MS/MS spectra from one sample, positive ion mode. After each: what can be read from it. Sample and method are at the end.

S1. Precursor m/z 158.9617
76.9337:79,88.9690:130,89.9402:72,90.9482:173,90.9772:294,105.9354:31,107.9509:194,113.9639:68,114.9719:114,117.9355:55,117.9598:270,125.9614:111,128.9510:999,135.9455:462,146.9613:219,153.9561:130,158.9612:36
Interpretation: Likely inorganic or metal-containing ion. Eluted at 5.0 min.

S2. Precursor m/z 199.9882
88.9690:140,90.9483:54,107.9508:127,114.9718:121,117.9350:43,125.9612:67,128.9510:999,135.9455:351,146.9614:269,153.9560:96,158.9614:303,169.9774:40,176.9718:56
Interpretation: Likely inorganic or metal-containing ion. Eluted at 5.0 min.

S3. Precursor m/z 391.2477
79.0549:83 = C6H7+,81.0704:66 = C6H9+,91.0547:121 = C7H7+,93.0703:60 = C7H9+,95.0496:33,97.1017:58 = C7H13+,105.0704:67 = C8H9+,107.0498:81 = C7H7O+,107.0859:45 = C8H11+,109.0652:42 = C7H9O+,117.0699:76 = C9H9+,119.0858:35,125.0964:180 = C8H13O+,129.0547:50 = C6H9O3+,129.0700:62 = C10H9+,131.0855:110 = C10H11+,133.0651:62 = C9H9O+,135.0808:68 = C9H11O+,137.0598:43 = C8H9O2+,145.0648:108 = C10H9O+,145.1015:31,147.0810:30,149.0234:999 = C8H5O3+,155.0859:50 = C12H11+,157.0652:48 = C11H9O+,157.1015:67 = C12H13+,159.0805:147 = C11H11O+,167.0340:67 = C8H7O4+,169.1011:35,173.0962:58 = C12H13O+,175.1121:61 = C12H15O+,201.0913:32,215.1434:54 = C15H19O+ (C8H16O4 lost),281.1909:53 = C20H25O+ (C3H10O4 lost),299.2009:70 = C20H27O2+ (C3H8O3 lost),391.2478:192 = C23H35O5+ (precursor)
Interpretation: Tentative composition C23H35O5+. Eluted at 5.0 min.
Structure candidates, most likely first: 2-glyceryl-15-deoxy-Delta(12,14)-prostaglandin J2, CCCCCC=CC=C1C(=O)C=CC1CC=CCCCC(=O)OC(CO)CO as [M+H]+: 10% | CCCCCC(C=CC1C=CC(=O)C1CC=CCCCC(=O)OC)OC(C)=O as [M+H]+: 9% | CCCCCC(O)C=CC1C(=O)C=CC1CC=CCCCC(=O)OCC(O)CO as [M+H-H2O]+: 3% | CCCCCC(O)C=CC1C=CC(=O)C1CC=CCCCC(=O)OC(CO)CO as [M+H-H2O]+: 3% | something else: 75%

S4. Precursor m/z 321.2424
79.0549:42 = C6H7+,81.0706:51 = C6H9+,93.0704:32,95.0861:45 = C7H11+,107.0859:142 = C8H11+,109.1017:32,119.0858:52 = C9H11+,121.1015:42 = C9H13+,123.0807:41 = C8H11O+ (C12H22O2 lost),133.1013:35,135.0807:48 = C9H11O+ (C11H22O2 lost),149.0961:47 = C10H13O+ (C10H20O2 lost),149.1325:31,163.1479:30,177.1280:54 = C12H17O+ (C8H16O2 lost),179.1433:53 = C12H19O+ (C8H14O2 lost),184.8887:97,191.1428:81 = C13H19O+ (C7H14O2 lost),275.2370:233 = C19H31O+ (CH2O2 lost),285.2218:42 = C20H29O+ (2 H2O lost),303.2318:999 = C20H31O2+ (H2O lost),321.2428:113 = C20H33O3+ (precursor)
Interpretation: [M+H]+ of C20H32O3; a weak lead is 12,15-Epoxy-13,14-dimethyloctadeca-12,14,16-trienoic acid, CC=Cc1oc(CCCCCCCCCCC(=O)O)c(C)c1C or something close to it. Eluted at 5.1 min.
Structure candidates for C20H32O3 [M+H]+, most likely first: 12,15-Epoxy-13,14-dimethyloctadeca-12,14,16-trienoic acid, CC=Cc1oc(CCCCCCCCCCC(=O)O)c(C)c1C: 56% | 6-Oxocativic acid, CC1=CC(=O)C2C(C)(C)CCCC2(C)C1CCC(C)CC(=O)O: 6% | something else: 38%

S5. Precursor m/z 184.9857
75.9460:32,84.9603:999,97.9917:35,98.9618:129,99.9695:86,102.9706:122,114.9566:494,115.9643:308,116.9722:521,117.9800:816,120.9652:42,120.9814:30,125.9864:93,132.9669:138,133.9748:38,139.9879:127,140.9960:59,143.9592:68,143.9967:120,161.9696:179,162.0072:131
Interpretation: Likely inorganic or metal-containing ion. Eluted at 5.3 min.

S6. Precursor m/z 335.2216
79.0548:442 = C6H7+,81.0705:424 = C6H9+,83.0497:89 = C5H7O+,91.0547:776 = C7H7+,93.0704:750 = C7H9+,95.0496:196 = C6H7O+,95.0859:150 = C7H11+,97.0652:131 = C6H9O+,97.1016:135 = C7H13+,105.0702:360 = C8H9+,107.0859:142 = C8H11+,109.0651:382 = C7H9O+,113.0600:999 = C6H9O2+,117.0701:545 = C9H9+,119.0857:603 = C9H11+,121.1013:138 = C9H13+,123.0442:126 = C7H7O2+,125.0963:399 = C8H13O+,129.0699:104 = C10H9+,131.0856:254 = C10H11+,133.1012:341 = C10H13+,137.0597:804 = C8H9O2+ (C12H22O2 lost),139.1117:130 = C9H15O+ (C11H16O3 lost),141.0546:125 = C7H9O3+ (C13H22O lost),143.0855:173 = C11H11+ (C9H20O4 lost),145.0647:115 = C10H9O+ (C10H22O3 lost),147.0803:98 = C10H11O+ (C10H20O3 lost),157.1010:95 = C12H13+ (C8H18O4 lost),159.0803:454 = C11H11O+ (C9H20O3 lost),161.0960:392 = C11H13O+ (C9H18O3 lost),161.1324:265 = C12H17+ (C8H14O4 lost),163.1479:90 = C12H19+ (C8H12O4 lost),177.0910:189 = C11H13O2+ (C9H18O2 lost),179.1067:107 = C11H15O2+ (C9H16O2 lost),189.1273:108 = C13H17O+ (C7H14O3 lost),299.2004:130 = C20H27O2+ (2 H2O lost)
Interpretation: Composition C20H31O4+; not identified further. This scan alone may not settle the call. Eluted at 5.3 min.

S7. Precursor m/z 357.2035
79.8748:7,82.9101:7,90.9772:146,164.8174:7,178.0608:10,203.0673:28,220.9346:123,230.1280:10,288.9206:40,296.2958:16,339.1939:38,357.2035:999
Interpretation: Tentative composition C20H30NaO4+. Eluted at 5.3 min.

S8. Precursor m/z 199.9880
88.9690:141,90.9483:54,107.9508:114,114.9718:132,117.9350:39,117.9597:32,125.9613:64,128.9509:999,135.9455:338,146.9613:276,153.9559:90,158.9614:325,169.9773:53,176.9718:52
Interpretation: Likely inorganic or metal-containing ion. Eluted at 5.4 min.

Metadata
Species: Stachytarpheta cayennensis
MS platform: Q Exactive
This injection: method: C18 reverse phase, positive mode, Q Exactive; material: plant; extract: methanol-water (4:1); latitude and longitude as deposited: 21.64 N, 158.07 W
Data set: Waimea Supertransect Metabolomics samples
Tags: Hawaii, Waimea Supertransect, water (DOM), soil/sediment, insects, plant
